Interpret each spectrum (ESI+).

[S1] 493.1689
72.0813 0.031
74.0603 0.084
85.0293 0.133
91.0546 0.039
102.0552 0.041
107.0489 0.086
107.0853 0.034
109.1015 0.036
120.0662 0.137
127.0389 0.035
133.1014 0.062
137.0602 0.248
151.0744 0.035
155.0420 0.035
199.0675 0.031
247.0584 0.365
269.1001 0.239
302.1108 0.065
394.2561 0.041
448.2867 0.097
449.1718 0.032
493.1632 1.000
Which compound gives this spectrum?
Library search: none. No confident formula. Low-mass fragments fit 120.0662 C4H10NO3+, 102.0552 C4H8NO2+, 91.0546 C7H7+, 85.0293 C4H5O2+, 74.0603 C3H8NO+. It comes off at 658 s.

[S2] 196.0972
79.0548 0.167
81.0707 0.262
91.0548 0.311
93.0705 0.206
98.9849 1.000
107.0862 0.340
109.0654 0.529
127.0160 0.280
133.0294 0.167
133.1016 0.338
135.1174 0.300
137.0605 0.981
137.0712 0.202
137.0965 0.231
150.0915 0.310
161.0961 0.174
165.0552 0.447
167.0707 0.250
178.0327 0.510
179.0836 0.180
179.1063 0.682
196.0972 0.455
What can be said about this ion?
Peaks explained: 137.0605 C8H9O2+, 109.0654 C7H9O+. Composition C10H14NO3+; not identified further. It comes off at 659 s.

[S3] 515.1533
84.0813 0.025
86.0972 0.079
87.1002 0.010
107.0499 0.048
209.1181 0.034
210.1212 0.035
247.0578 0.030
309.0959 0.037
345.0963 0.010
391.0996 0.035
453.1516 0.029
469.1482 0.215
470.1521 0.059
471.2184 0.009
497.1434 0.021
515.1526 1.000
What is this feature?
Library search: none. No confident formula. Low-mass fragments fit 107.0499 C7H7O+, 86.0972 C5H12N+, 84.0813 C5H10N+. Often a marker: 86.0972 (leucine or isoleucine immonium); isomers are possible. It comes off at 659 s.

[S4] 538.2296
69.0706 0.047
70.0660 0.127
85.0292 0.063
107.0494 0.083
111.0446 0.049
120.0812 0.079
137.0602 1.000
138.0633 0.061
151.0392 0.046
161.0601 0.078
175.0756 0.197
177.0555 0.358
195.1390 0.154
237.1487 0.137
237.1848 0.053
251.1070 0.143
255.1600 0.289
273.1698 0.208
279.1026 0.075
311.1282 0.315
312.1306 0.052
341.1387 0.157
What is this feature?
[M+NH4]+ of C26H32O11; probably Dehydrodiconiferyl alcohol 4-O-beta-D-glucopyranoside, COc1cc(C2Oc3c(OC)cc(C=CCO)cc3C2CO)ccc1OC1OC(CO)C(O)C(O)C1O or a near isomer. It comes off at 662 s.
Chance of each structure for C26H32O11 [M+NH4]+: Dehydrodiconiferyl alcohol 4-O-beta-D-glucopyranoside, COc1cc(C2Oc3c(OC)cc(C=CCO)cc3C2CO)ccc1OC1OC(CO)C(O)C(O)C1O: 0.50 | Symplocosin, COc1cc(C2OCC3C(c4ccc(OC5OC(CO)C(O)C(O)C5O)c(OC)c4)OCC23)ccc1O: 0.08 | none of these: 0.42

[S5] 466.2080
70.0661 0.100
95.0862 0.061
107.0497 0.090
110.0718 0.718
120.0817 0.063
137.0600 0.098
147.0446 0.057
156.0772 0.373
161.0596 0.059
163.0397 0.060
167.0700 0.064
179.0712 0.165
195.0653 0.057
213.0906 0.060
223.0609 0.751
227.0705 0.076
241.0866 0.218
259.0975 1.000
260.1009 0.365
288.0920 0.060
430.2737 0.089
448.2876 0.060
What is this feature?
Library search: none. No confident formula. Low-mass fragments fit 156.0772 C6H10N3O2+, 120.0817 C8H10N+, 110.0718 C5H8N3+, 107.0497 C7H7O+, 95.0862 C7H11+. Often a marker: 110.0718 (histidine immonium); isomers are possible. It comes off at 664 s.

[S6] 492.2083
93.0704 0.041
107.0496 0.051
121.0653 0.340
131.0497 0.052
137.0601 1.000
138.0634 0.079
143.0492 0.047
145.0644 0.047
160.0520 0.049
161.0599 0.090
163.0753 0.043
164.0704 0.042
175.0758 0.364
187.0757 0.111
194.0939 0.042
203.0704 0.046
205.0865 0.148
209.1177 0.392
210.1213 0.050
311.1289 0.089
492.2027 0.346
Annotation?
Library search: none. No confident formula. Low-mass fragments fit 121.0653 C8H9O+, 107.0496 C7H7O+. It comes off at 668 s.

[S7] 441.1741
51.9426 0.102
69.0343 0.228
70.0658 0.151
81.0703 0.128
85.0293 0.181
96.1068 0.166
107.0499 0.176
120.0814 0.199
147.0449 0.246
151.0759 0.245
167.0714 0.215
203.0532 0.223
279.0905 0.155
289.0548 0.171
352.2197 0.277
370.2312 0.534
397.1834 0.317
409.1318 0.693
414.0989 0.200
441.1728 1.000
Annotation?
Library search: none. No confident formula. Low-mass fragments fit 167.0714 C9H11O3+, 120.0814 C8H10N+, 107.0499 C7H7O+, 85.0293 C4H5O2+, 69.0343 C4H5O+. Often a marker: 120.0814 (phenylalanine immonium); isomers are possible. It comes off at 671 s.

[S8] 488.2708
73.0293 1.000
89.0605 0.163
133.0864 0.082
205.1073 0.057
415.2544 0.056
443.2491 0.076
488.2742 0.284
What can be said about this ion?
Fragments: 89.0605 C4H9O2+, 73.0293 C3H5O2+. Tentative composition C20H42NO12+. It comes off at 671 s.
Chance of each structure for C20H38O12 [M+NH4]+: O=COCCOCCOCCOCCOCCOCCOCCOCCOCCOC=O (in silico): 0.12 | O=C(O)CCOCCOCCOCCOCCOCCOCCOCCOCCC(=O)O: 0.07 | none of these: 0.81

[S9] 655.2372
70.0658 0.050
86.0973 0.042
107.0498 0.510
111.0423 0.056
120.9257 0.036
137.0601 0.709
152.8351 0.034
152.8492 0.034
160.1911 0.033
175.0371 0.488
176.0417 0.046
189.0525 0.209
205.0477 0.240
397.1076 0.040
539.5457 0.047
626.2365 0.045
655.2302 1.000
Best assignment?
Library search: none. No confident formula. Low-mass fragments fit 107.0498 C7H7O+, 86.0973 C5H12N+, 70.0658 C4H8N+. It comes off at 674 s.

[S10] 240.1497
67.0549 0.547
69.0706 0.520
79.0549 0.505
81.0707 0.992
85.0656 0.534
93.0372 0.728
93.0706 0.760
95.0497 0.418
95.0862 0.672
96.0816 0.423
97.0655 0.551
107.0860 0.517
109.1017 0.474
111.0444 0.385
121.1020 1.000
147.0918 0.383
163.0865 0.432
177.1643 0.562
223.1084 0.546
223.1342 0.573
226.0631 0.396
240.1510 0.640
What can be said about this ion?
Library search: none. Ranked ion formulas (unconfirmed): C15H18N3+ (score 0.49, explains 53%). Low-mass fragments fit 121.1020 C9H13+, 95.0862 C7H11+, 93.0706 C7H9+, 81.0707 C6H9+, 67.0549 C5H7+. It comes off at 674 s.

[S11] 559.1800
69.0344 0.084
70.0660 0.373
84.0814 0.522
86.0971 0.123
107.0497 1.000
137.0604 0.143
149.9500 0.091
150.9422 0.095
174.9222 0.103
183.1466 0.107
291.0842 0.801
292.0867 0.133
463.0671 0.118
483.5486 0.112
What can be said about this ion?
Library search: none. No confident formula. Low-mass fragments fit 137.0604 C8H9O2+, 107.0497 C7H7O+, 86.0971 C5H12N+, 84.0814 C5H10N+, 70.0660 C4H8N+. Often a marker: 84.0814 (lysine or pipecolate immonium), 70.0660 (proline immonium); isomers are possible. It comes off at 675 s.

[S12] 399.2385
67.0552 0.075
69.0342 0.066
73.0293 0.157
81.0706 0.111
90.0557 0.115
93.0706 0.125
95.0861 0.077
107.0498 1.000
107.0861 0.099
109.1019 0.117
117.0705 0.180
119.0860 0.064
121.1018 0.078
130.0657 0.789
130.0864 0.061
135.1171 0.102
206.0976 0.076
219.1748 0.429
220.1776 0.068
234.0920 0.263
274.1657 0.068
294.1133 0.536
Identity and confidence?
Ion C21H35O7+, likely [M+H]+ of C21H34O7; structure open. It comes off at 676 s.

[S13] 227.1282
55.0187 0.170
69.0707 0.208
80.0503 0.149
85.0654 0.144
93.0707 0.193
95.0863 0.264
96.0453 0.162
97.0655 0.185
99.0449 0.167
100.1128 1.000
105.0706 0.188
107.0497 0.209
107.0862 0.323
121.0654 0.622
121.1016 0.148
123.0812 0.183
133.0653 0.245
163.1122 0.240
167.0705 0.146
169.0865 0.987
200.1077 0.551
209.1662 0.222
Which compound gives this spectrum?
Ion C12H19O4+, likely [M+H]+ of C12H18O4; structure open. It comes off at 677 s.

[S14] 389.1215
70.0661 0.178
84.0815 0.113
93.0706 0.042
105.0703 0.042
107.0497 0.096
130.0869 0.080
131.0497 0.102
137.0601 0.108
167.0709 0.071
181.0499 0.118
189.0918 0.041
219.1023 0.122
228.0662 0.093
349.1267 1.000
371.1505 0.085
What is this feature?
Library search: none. No confident formula. Low-mass fragments fit 130.0869 C6H12NO2+, 107.0497 C7H7O+, 84.0815 C5H10N+. It comes off at 677 s.

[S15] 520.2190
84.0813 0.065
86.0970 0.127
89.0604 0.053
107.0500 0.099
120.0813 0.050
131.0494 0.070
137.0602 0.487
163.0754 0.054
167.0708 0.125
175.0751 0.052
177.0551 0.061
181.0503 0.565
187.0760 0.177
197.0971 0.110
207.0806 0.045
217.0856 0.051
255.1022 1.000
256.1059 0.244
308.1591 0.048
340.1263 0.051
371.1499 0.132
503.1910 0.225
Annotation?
Fragment formulas: 371.1499 C21H23O6+, 255.1022 C16H15O3+, 187.0760 C12H11O2+, 181.0503 C9H9O4+, 167.0708 C9H11O3+, 137.0602 C8H9O2+. Ion C26H34NO10+, likely [M+NH4]+ of C26H30O10; structure open. It comes off at 677 s.

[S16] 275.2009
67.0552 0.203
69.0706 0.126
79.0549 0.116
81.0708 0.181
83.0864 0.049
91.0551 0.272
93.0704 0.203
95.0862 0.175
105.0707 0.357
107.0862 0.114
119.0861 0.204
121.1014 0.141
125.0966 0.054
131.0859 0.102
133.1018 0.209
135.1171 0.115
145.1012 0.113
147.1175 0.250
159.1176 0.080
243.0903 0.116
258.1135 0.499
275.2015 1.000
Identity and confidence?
Peaks explained: 105.0707 C8H9+, 91.0551 C7H7+. Composition C18H27O2+; not identified further. It comes off at 678 s.

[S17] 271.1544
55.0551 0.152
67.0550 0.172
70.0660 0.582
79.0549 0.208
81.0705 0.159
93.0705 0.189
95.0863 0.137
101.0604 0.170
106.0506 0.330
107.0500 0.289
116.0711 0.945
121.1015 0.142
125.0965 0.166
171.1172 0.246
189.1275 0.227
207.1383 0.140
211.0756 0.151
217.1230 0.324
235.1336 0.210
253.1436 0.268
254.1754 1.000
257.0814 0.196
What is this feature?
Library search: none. No confident formula. Mass differences fit H2O to 253.1436, 2 H2O to 235.1336, 3 H2O to 217.1230, C6H10O4 to 125.0965. Low-mass fragments fit 107.0500 C7H7O+, 106.0506 C3H8NO3+, 93.0705 C7H9+, 79.0549 C6H7+, 70.0660 C4H8N+. Often a marker: 70.0660 (proline immonium); isomers are possible. It comes off at 678 s.

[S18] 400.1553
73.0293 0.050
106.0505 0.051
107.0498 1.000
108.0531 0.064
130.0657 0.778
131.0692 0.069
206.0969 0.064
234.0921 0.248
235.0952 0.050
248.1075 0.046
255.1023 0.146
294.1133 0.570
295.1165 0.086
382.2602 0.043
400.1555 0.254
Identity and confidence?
Tentative composition C25H22NO4+. Another ion of the same compound would help confirm this. It comes off at 679 s.

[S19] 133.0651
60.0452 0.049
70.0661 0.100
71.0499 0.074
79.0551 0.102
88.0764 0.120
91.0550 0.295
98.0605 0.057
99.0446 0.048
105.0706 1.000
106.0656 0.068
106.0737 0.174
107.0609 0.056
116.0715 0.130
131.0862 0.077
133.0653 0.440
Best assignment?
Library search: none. No confident formula. Mass differences fit CO to 105.0706, C2H2O to 91.0550. Low-mass fragments fit 105.0706 C8H9+, 91.0550 C7H7+, 79.0551 C6H7+, 71.0499 C4H7O+. Often a marker: 91.0550 (benzyl or tropylium); isomers are possible. It comes off at 680 s.

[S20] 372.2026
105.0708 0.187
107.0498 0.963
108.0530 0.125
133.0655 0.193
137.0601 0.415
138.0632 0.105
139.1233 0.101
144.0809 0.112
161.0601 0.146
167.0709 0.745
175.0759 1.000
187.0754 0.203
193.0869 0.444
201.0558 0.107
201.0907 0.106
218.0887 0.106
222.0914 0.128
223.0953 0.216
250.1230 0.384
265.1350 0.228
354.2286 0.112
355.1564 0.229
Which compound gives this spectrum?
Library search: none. Ranked ion formulas (unconfirmed): C18H30NO7+ (score 0.67, explains 52%). Low-mass fragments fit 107.0498 C7H7O+, 105.0708 C8H9+. It comes off at 680 s.

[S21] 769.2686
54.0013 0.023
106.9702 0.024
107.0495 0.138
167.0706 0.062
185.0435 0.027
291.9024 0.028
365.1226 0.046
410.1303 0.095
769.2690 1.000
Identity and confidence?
Ion C37H46NaO16+, likely [M+Na]+ of C37H46O16; structure open. Another ion of the same compound would help confirm this. It comes off at 680 s.

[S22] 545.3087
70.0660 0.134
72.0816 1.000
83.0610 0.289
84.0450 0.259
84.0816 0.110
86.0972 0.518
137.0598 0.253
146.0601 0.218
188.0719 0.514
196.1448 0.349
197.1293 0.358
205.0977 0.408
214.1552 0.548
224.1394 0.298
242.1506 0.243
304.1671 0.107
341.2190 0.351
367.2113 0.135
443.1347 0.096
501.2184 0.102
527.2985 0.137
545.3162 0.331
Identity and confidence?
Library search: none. No confident formula. Low-mass fragments fit 86.0972 C5H12N+, 84.0450 C4H6NO+, 83.0610 C4H7N2+, 72.0816 C4H10N+, 70.0660 C4H8N+. Often a marker: 86.0972 (leucine or isoleucine immonium), 84.0450 (glutamate or glutamine fragment); isomers are possible. It comes off at 683 s.

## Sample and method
Sample origin: Cyrtopodium glutiniferum
Instrument: Q Exactive Plus
Preparation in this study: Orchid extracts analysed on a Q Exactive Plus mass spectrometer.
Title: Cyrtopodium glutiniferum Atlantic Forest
